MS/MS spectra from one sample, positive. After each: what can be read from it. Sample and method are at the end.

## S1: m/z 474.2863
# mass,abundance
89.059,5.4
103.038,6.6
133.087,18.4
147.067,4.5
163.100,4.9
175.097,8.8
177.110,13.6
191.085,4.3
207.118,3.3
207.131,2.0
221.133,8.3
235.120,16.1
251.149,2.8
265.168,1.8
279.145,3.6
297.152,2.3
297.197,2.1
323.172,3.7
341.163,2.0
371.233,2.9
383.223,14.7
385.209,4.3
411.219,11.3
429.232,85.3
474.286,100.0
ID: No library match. Tentative formulas, best first: C27H40NO6+ (94% of fragment height). Neutral losses: C2H7N to 429.232, C3H9NO2 to 383.223. Small ions: 103.038 C4H7O3+, 89.059 C4H9O2+. RT 11.8 min.

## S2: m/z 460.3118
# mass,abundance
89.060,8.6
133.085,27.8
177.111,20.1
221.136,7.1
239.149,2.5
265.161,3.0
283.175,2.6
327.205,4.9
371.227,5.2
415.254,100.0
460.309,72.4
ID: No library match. No formula scored well. Neutral losses: C2H7N to 415.254. Small ions: 89.060 C4H9O2+. RT 11.7 min.

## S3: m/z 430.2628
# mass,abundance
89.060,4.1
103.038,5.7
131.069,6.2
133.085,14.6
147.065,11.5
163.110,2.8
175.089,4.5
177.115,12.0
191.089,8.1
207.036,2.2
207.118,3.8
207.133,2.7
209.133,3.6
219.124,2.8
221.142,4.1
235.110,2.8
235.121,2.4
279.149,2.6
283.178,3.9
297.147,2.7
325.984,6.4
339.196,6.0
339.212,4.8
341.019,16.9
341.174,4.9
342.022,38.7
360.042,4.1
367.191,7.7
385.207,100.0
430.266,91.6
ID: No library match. No formula scored well. Neutral losses: C2H7N to 385.207. Small ions: 103.038 C4H7O3+. RT 11.4 min.

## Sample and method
Mass spectrometer: TripleTOF 5600
Run type: blank
Method: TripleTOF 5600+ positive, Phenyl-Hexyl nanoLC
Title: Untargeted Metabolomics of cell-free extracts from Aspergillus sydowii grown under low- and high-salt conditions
Tags: untargeted metabolomics, exometabolome, aspergillus
